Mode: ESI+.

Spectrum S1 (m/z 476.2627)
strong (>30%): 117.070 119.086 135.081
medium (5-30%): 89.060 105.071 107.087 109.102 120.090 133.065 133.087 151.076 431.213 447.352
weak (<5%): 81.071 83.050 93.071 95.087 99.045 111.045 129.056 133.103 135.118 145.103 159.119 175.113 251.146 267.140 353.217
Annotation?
Low-mass fragments fit 135.081 C9H11O+, 119.086 C9H11+, 117.070 C9H9+, 89.060 C4H9O2+. RT = 3.9 min

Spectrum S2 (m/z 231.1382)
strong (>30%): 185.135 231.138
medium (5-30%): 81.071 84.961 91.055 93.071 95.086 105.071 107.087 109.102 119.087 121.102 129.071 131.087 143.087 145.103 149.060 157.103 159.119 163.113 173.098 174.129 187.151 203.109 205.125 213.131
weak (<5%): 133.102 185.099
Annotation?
The ion is C15H19O2+. RT = 4.0 min

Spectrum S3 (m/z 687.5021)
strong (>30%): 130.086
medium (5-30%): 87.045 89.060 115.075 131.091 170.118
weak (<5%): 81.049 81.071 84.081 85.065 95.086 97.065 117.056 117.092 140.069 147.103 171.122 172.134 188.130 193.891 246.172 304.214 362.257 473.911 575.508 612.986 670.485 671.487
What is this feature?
Low-mass fragments fit 170.118 C9H16NO2+, 130.086 C6H12NO2+, 115.075 C6H11O2+, 89.060 C4H9O2+. RT = 4.5 min

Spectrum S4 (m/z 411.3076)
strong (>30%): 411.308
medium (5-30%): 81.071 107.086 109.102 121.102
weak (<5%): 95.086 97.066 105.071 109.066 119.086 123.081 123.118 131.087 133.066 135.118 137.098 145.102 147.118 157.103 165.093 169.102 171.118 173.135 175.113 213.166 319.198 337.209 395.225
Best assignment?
Low-mass fragments fit 121.102 C9H13+, 119.086 C9H11+, 107.086 C8H11+, 95.086 C7H11+. RT = 4.6 min

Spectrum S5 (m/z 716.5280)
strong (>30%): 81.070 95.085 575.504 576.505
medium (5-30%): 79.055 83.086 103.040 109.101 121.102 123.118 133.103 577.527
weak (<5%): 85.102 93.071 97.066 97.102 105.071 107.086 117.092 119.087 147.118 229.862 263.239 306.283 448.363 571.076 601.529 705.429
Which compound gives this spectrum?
Low-mass fragments fit 109.101 C8H13+, 95.085 C7H11+, 83.086 C6H11+, 81.070 C6H9+. RT = 4.6 min

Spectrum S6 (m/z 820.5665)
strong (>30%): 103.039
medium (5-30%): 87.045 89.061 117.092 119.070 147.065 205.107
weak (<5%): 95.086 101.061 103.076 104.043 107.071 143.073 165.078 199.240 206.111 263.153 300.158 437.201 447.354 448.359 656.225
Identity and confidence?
Low-mass fragments fit 119.070 C5H11O3+, 103.039 C4H7O3+. RT = 4.8 min

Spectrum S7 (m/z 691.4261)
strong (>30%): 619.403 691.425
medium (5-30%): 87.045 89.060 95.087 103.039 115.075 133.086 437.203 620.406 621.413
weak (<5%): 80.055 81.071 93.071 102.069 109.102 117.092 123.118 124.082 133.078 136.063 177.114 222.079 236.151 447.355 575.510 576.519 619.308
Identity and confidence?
Low-mass fragments fit 133.086 C6H13O3+, 115.075 C6H11O2+, 103.039 C4H7O3+, 89.060 C4H9O2+. RT = 4.9 min

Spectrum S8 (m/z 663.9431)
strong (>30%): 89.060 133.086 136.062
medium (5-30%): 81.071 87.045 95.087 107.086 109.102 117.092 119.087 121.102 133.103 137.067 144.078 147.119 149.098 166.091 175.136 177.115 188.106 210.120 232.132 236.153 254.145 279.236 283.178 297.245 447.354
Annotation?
Low-mass fragments fit 136.062 C5H6N5+, 133.086 C6H13O3+, 107.086 C8H11+, 89.060 C4H9O2+, 87.045 C4H7O2+. RT = 4.9 min

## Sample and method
Source: Zea mays
Acquired on: Q-Exactive
Study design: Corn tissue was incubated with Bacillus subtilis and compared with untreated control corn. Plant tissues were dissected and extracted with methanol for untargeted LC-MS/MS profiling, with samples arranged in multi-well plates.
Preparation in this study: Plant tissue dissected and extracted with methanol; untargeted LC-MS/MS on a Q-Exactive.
Extract: methanol
Material: corn plant tissue
Treatment: untreated control
Study: Corn-Bacillus Interaction V
